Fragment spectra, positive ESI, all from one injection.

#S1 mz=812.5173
weak (below 5%): 117.0908 / 151.0974 / 175.0960
medium (5-30%): 87.0436 [C4H7O2+] / 107.0697 [C4H11O3+] / 131.0697 [C6H11O3+] / 177.1116 [C8H17O4+]
strong (above 30% of base peak): 89.0593 [C4H9O2+] / 133.0855 [C6H13O3+]
Annotation?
Likely formula C36H74O18 ([M+NH4]+, ion C36H78NO18+). Likely class: Organooxygen compounds. RT = 7.8 min.
Candidates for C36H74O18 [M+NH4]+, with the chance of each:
  0.30 CCC(COCCOCCOCCOCCOCCO)(COCCOCCOCCOCCOCCO)COCCOCCOCCOCCOCCO
  0.05 CCC(COCCOCCOCCOCCO)(COCCOCCOCCOCCO)COCCOCCOCCOCCOCCOCCOCCO (in silico)
  0.04 CCC(CO)(COCCOCCOCCOCCOCCOCCOCCO)COCCOCCOCCOCCOCCOCCOCCOCCO (in silico)
  0.61 not listed

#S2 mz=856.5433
weak (below 5%): 117.0907 / 151.0965 / 175.0954
medium (5-30%): 87.0436 [C4H7O2+] / 107.0698 [C4H11O3+] / 131.0699 [C6H11O3+] / 177.1115 [C8H17O4+]
strong (above 30% of base peak): 89.0592 [C4H9O2+] / 133.0854 [C6H13O3+]
Best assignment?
Tentative composition C38H82NO19+. Likely class: Organooxygen compounds. RT = 8.1 min.
Candidates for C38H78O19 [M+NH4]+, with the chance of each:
  0.08 CCC(CO)(COCCOCCOCCOCCOCCOCCOCCOCCO)COCCOCCOCCOCCOCCOCCOCCOCCO (in silico)
  0.04 OCCOCCOCCOCCOCCOCCOCCOCCOCCCCOCCOCCOCCOCCOCCOCCOCCOCCOCCO
  0.88 not listed

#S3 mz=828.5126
weak (below 5%): 117.0904 / 175.0963 [C8H15O4+]
medium (5-30%): 87.0436 [C4H7O2+] / 107.0698 [C4H11O3+] / 131.0700 [C6H11O3+] / 177.1116 [C8H17O4+]
strong (above 30% of base peak): 89.0593 [C4H9O2+] / 133.0855 [C6H13O3+]
What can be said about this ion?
[M+NH4]+ of C36H74O19, probably OCCOCCOCCOCCOCCOCCOCCOCCOCCOCCOCCOCCOCCOCCOCCOCCOCCOCCO. RT = 8.1 min.
Candidates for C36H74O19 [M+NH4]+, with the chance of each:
  0.70 OCCOCCOCCOCCOCCOCCOCCOCCOCCOCCOCCOCCOCCOCCOCCOCCOCCOCCO
  0.30 not listed

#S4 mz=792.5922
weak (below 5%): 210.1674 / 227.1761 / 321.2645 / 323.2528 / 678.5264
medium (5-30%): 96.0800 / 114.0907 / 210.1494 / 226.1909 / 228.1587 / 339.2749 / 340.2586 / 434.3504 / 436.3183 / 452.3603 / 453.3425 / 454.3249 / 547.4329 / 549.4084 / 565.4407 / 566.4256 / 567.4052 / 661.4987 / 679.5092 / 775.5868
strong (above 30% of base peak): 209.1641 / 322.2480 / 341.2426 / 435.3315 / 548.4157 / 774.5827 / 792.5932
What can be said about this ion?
Precursor loses H2O to 774.5827. Fragments with one fitting formula: 114.0907 C6H12NO+, 96.0800 C6H10N+. RT = 8.3 min

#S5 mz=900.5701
weak (below 5%): 113.0592 / 175.0961
medium (5-30%): 87.0437 [C4H7O2+] / 107.0699 [C4H11O3+] / 117.0907 [C6H13O2+] / 131.0699 [C6H11O3+] / 177.1118 [C8H17O4+]
strong (above 30% of base peak): 89.0593 [C4H9O2+] / 133.0855 [C6H13O3+]
Which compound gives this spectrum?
Tentative composition C40H86NO20+. RT = 8.3 min

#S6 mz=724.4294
weak (below 5%): 117.0908 [C6H13O2+] / 131.0704 / 175.0970 / 351.1743
medium (5-30%): 87.0438 [C4H7O2+] / 107.0698 [C4H11O3+] / 117.0544 [C5H9O3+] / 177.1116 [C8H17O4+] / 205.1070 [C9H17O5+]
strong (above 30% of base peak): 73.0280 [C3H5O2+] / 89.0593 [C4H9O2+] / 133.0856 [C6H13O3+]
Annotation?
Likely formula C31H62O17 ([M+NH4]+, ion C31H66NO17+). Likely class: Carboxylic acids and derivatives. RT = 8.4 min.
Candidates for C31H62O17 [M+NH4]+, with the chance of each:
  0.15 O=C(O)CCOCCOCCOCCOCCOCCOCCOCCOCCOCCOCCOCCOCCOCCOCCO
  0.10 O=COCCOCCOCCOCCOCCOCCOCCOCCOCCOCCOCCOCCOCCOCCOCCO (in silico)
  0.08 COC(=O)COCCOCCOCCOCCOCCOCCOCCOCCOCCOCCOCCOCCOCCOCCO
  0.67 not listed

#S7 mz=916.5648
weak (below 5%): 117.0906 / 175.0964
medium (5-30%): 87.0436 [C4H7O2+] / 107.0697 [C4H11O3+] / 131.0698 [C6H11O3+] / 177.1116 [C8H17O4+]
strong (above 30% of base peak): 89.0592 [C4H9O2+] / 133.0854 [C6H13O3+]
Identity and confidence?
[M+NH4]+ of C40H82O21, probably OCCOCCOCCOCCOCCOCCOCCOCCOCCOCCOCCOCCOCCOCCOCCOCCOCCOCCOCCOCCO. Likely class: Organooxygen compounds. RT = 8.4 min.
Candidates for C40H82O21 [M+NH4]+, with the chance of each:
  0.77 OCCOCCOCCOCCOCCOCCOCCOCCOCCOCCOCCOCCOCCOCCOCCOCCOCCOCCOCCOCCO
  0.23 not listed

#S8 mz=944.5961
weak (below 5%): 113.0599 / 117.0910 / 151.0968 / 175.0966 [C8H15O4+]
medium (5-30%): 87.0437 [C4H7O2+] / 107.0703 [C4H11O3+] / 131.0695 [C6H11O3+] / 177.1116 [C8H17O4+]
strong (above 30% of base peak): 89.0593 [C4H9O2+] / 133.0855 [C6H13O3+]
Annotation?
Tentative composition C42H90NO21+. RT = 8.5 min

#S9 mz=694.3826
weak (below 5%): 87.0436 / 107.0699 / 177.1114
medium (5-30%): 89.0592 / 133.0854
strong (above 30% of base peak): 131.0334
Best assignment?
Fragments with one fitting formula: 133.0854 C6H13O3+, 131.0334 C5H7O4+, 89.0592 C4H9O2+. Commonly read as 133.0854 (polyethylene glycol unit), 89.0592 (polyethylene glycol unit), though other structures fit. RT = 8.6 min

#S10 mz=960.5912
weak (below 5%): 113.0594 / 117.0907 [C6H13O2+] / 130.0857 / 175.0958 [C8H15O4+]
medium (5-30%): 87.0436 [C4H7O2+] / 107.0697 [C4H11O3+] / 131.0699 [C6H11O3+] / 177.1115 [C8H17O4+]
strong (above 30% of base peak): 89.0592 [C4H9O2+] / 133.0855 [C6H13O3+]
What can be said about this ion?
[M+NH4]+ of C42H86O22, probably OCCOCCOCCOCCOCCOCCOCCOCCOCCOCCOCCOCCOCCOCCOCCOCCOCCOCCOCCOCCOCCO. Likely class: Organooxygen compounds. RT = 8.7 min.
Candidates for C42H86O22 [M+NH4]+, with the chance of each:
  0.77 OCCOCCOCCOCCOCCOCCOCCOCCOCCOCCOCCOCCOCCOCCOCCOCCOCCOCCOCCOCCOCCO
  0.23 not listed

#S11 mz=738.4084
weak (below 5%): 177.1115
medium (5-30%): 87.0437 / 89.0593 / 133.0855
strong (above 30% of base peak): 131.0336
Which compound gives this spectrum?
Fragments with one fitting formula: 133.0855 C6H13O3+, 131.0336 C5H7O4+, 89.0593 C4H9O2+, 87.0437 C4H7O2+. Commonly read as 133.0855 (polyethylene glycol unit), 89.0593 (polyethylene glycol unit), though other structures fit. RT = 8.9 min

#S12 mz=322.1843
weak (below 5%): 54.9516 / 105.8881
medium (5-30%): 110.1037 / 113.1072 / 120.9801 / 182.9123 / 203.0909 [C9H15O5+] / 209.1640 / 252.8721 / 255.2524 / 277.3470 / 287.7938 / 293.1989 / 308.9565
strong (above 30% of base peak): 157.0488 [C7H9O4+]
Best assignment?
Likely formula C14H24O7 ([M+NH4]+, ion C14H28NO7+). A better scan would help confirm this. RT = 9.6 min

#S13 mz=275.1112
weak (below 5%): 57.0336 / 187.1120 / 215.1060 / 215.1436 / 229.1234 / 229.1590 / 257.1177
medium (5-30%): 117.0542 [C5H9O3+] / 257.1547
strong (above 30% of base peak): 159.0647 [C7H11O4+]
What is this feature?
Tentative composition C12H19O7+. RT = 10.1 min.
Candidates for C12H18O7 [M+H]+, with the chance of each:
  0.09 2,3-diacetyloxypropyl 4-oxopentanoate, CC(=O)CCC(=O)OCC(COC(C)=O)OC(C)=O
  0.08 CC(=O)CCC(=O)OC(COC(C)=O)COC(C)=O (in silico)
  0.83 not listed

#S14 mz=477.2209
weak (below 5%): 69.0696 [C5H9+] / 71.0852 / 79.0537 / 106.0647 / 287.1038 / 305.0628 / 305.1120
medium (5-30%): 57.0331 [C3H5O+] / 75.0437 [C3H7O2+] / 81.0695 [C6H9+] / 99.0801 [C6H11O+] / 225.1019 [C14H13N2O+] / 269.0913 [C15H13N2O3+] / 325.1175 / 343.1282 [C18H19N2O5+] / 459.2119 [C24H31N2O7+ loss of H2O]
strong (above 30% of base peak): 93.0542 [C3H9O3+] / 117.0906 [C6H13O2+] / 132.0441 [C8H6NO+] / 135.1012 [C6H15O3+] / 150.0547 [C8H8NO2+]
Annotation?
Likely formula C24H32N2O8 ([M+H]+, ion C24H33N2O8+). Likely class: Benzene and substituted derivatives. RT = 10.1 min

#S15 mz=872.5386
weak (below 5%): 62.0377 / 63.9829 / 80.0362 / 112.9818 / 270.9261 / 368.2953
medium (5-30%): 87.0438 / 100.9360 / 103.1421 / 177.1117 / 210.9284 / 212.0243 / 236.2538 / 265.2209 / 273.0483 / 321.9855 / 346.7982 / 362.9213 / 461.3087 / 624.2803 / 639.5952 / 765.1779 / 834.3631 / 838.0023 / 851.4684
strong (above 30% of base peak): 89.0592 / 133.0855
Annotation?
Fragments with one fitting formula: 133.0855 C6H13O3+, 89.0592 C4H9O2+, 87.0438 C4H7O2+. Commonly read as 133.0855 (polyethylene glycol unit), 89.0592 (polyethylene glycol unit), though other structures fit. RT = 10.3 min

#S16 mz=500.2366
weak (below 5%): 133.0867 / 155.0816 / 246.8916 / 379.4301 / 451.5078 / 458.3670 / 496.4495
medium (5-30%): 129.0660 [C5H9N2O2+] / 267.1348 / 500.2384 [precursor]
strong (above 30% of base peak): 173.0915 [C7H13N2O3+] / 234.1116 [C13H16NO3+] / 482.2268 [C26H32N3O6+ loss of H2O]
Best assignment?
Tentative composition C26H34N3O7+. Likely class: Benzene and substituted derivatives. RT = 10.6 min

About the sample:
MS platform: LTQ Orbitrap Elite
Study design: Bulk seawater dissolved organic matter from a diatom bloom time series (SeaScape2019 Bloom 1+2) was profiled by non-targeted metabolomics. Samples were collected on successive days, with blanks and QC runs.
Sample: run type: blank
Project: IIN - SeaScape2019 Bloom1+2 Bulk Water Community Metabolome (DOM)
Tags: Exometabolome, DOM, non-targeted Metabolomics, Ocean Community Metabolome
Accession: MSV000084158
